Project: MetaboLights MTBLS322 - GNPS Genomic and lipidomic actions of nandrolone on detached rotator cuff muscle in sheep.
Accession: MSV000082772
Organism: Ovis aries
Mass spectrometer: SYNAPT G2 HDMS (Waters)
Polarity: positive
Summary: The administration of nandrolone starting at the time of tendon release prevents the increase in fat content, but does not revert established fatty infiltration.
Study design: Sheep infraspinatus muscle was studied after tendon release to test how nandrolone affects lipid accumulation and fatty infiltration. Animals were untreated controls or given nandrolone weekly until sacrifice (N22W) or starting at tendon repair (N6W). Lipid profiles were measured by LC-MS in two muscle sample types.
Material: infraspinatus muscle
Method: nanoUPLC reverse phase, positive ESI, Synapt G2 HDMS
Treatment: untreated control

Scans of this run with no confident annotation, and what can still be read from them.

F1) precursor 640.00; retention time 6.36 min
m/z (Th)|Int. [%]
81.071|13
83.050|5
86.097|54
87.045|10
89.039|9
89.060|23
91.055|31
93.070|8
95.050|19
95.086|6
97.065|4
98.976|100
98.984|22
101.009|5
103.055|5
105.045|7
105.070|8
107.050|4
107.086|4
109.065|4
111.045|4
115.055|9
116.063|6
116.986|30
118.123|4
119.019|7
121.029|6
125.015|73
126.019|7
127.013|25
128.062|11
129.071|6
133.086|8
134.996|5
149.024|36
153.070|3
Reads as inorganic or metal-containing ion. This scan alone may not settle the call.

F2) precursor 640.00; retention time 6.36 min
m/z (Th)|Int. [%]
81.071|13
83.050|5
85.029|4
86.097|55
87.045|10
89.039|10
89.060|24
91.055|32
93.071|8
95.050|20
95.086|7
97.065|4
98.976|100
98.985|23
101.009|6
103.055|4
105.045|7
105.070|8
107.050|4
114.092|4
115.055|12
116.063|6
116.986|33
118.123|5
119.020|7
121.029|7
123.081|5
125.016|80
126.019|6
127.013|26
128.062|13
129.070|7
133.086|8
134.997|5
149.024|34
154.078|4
Reads as inorganic or metal-containing ion. This scan alone may not settle the call.

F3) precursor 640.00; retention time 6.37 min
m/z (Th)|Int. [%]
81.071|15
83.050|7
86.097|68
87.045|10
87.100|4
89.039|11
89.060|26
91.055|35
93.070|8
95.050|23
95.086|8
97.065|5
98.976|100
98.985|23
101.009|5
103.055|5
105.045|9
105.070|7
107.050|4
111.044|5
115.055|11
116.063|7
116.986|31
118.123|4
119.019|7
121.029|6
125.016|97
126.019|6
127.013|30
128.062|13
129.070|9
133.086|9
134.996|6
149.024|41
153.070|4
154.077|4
Reads as inorganic or metal-containing ion. This scan alone may not settle the call.

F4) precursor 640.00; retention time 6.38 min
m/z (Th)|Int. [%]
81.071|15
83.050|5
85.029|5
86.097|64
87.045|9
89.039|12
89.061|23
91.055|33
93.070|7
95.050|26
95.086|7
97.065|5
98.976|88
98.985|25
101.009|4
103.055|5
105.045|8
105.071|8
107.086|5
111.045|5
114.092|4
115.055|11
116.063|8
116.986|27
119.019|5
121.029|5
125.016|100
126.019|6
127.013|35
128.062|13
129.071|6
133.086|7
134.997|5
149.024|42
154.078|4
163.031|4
Reads as inorganic or metal-containing ion. This scan alone may not settle the call.

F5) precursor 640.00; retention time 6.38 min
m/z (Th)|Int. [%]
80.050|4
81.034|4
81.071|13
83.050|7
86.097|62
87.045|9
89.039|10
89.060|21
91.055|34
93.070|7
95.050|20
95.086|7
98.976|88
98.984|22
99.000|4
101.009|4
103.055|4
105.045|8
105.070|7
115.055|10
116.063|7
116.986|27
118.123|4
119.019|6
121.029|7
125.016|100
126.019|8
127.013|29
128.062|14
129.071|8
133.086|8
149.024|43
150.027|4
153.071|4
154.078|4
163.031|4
Reads as inorganic or metal-containing ion. This scan alone may not settle the call.

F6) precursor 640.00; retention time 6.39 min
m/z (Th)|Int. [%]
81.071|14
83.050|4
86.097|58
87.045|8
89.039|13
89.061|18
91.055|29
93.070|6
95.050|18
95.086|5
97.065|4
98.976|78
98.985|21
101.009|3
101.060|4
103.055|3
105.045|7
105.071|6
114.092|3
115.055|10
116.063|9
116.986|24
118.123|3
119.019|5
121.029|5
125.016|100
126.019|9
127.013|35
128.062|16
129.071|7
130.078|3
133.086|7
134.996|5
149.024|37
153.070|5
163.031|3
Reads as inorganic or metal-containing ion. This scan alone may not settle the call.

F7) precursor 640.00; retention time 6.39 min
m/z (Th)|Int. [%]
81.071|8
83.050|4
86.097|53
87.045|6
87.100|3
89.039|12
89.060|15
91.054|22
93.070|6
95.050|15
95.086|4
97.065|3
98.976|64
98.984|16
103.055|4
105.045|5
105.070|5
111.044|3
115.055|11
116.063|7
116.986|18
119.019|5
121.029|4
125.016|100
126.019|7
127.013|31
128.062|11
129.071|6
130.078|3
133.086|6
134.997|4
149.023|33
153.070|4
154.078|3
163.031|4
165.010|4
Reads as inorganic or metal-containing ion. This scan alone may not settle the call.

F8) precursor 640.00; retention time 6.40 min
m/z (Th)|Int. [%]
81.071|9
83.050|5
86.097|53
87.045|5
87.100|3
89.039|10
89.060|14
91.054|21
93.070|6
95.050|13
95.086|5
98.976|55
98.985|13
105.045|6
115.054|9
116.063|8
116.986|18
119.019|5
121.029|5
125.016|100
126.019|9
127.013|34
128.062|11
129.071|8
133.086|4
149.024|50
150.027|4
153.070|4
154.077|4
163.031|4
Reads as inorganic or metal-containing ion. This scan alone may not settle the call.
